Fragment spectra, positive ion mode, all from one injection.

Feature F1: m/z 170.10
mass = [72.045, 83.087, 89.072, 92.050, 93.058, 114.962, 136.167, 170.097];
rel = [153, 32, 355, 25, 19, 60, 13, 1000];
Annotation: No formula scored well. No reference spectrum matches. Eluted at 40.3 min.

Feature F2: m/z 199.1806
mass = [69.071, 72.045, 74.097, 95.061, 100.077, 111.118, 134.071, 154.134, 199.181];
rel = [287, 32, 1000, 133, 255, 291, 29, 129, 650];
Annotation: Fragments with one fitting formula: 154.134 C8H16N3+, 111.118 C8H15+, 100.077 C5H10NO+, 74.097 C4H12N+. No formula scored well. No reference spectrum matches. Eluted at 40.3 min.

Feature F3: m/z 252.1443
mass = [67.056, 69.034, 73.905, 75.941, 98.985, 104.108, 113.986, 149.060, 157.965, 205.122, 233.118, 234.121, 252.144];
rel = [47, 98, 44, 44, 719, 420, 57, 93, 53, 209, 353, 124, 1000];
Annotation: Fragments with one fitting formula: 104.108 C5H14NO+, 69.034 C4H5O+. Often a marker: 104.108 (choline); isomers are possible. No formula scored well. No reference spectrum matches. Eluted at 40.3 min.

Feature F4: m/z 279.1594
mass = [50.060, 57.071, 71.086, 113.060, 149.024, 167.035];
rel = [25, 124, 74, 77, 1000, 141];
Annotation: Fragments with one fitting formula: 113.060 C6H9O2+, 71.086 C5H11+. No formula scored well. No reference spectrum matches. Eluted at 40.3 min.

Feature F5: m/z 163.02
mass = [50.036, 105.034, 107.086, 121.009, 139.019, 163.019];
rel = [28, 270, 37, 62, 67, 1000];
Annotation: No formula scored well. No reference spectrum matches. Eluted at 40.4 min.

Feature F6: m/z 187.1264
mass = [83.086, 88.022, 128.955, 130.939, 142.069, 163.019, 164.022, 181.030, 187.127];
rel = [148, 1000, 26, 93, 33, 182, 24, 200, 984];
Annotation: Fragments with one fitting formula: 83.086 C6H11+. No formula scored well. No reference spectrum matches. Eluted at 40.4 min.

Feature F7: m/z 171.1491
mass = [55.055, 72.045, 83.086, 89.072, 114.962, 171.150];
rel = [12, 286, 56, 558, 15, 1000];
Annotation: Fragments with one fitting formula: 89.072 C3H9N2O+, 83.086 C6H11+, 72.045 C3H6NO+. No formula scored well. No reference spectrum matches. Eluted at 40.5 min.

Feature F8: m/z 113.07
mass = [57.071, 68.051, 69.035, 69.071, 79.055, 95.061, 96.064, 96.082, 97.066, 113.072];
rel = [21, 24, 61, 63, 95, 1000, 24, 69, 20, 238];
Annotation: Fragments with one fitting formula: 95.061 C5H7N2+. No formula scored well. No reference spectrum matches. Eluted at 40.5 min.

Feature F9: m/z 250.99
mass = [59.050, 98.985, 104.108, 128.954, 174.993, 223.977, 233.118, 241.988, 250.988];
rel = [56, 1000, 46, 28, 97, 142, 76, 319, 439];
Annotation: Reads as inorganic or metal-containing ion. Eluted at 40.6 min.

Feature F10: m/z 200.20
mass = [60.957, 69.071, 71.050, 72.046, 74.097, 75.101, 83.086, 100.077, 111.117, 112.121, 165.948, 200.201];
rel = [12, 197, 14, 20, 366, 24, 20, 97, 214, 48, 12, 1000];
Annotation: Fragments with one fitting formula: 111.117 C8H15+, 100.077 C5H10NO+, 83.086 C6H11+, 74.097 C4H12N+. No formula scored well. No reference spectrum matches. Eluted at 40.7 min.

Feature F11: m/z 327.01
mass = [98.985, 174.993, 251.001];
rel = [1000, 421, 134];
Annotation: No formula scored well. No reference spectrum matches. Eluted at 40.7 min.

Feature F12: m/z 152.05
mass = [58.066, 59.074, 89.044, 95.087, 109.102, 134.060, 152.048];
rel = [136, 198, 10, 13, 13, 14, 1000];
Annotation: No formula scored well. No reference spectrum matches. Eluted at 40.7 min.

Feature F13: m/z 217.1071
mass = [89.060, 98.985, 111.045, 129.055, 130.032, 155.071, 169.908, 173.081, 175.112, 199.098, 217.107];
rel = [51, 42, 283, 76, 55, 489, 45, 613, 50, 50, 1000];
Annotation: Fragments with one fitting formula: 155.071 C8H11O3+, 129.055 C6H9O3+, 111.045 C6H7O2+, 89.060 C4H9O2+. No formula scored well. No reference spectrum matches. Eluted at 40.7 min.

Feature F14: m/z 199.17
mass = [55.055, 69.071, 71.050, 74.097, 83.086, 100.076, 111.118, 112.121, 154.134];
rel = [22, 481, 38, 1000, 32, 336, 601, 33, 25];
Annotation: Fragments with one fitting formula: 111.118 C8H15+. No formula scored well. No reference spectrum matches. Eluted at 40.7 min.

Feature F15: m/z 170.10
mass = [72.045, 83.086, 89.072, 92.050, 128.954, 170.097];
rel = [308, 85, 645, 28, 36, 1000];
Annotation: Fragments with one fitting formula: 83.086 C6H11+. No formula scored well. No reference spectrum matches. Eluted at 40.7 min.

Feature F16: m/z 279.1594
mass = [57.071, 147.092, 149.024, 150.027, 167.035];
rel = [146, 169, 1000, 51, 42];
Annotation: Fragments with one fitting formula: 147.092 C9H11N2+. No formula scored well. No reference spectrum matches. Eluted at 40.7 min.

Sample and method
Source: Rhodospirillales_bacterium
Acquired on: Q Exactive
Preparation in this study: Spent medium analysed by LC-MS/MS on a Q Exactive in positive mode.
Sample metadata: strain: URHD0017; treatment: bacterial isolate incubation in plant exudates; material: spent medium; method: Q Exactive, positive mode, LC-MS/MS
Study: Avena isolates exudates uptake
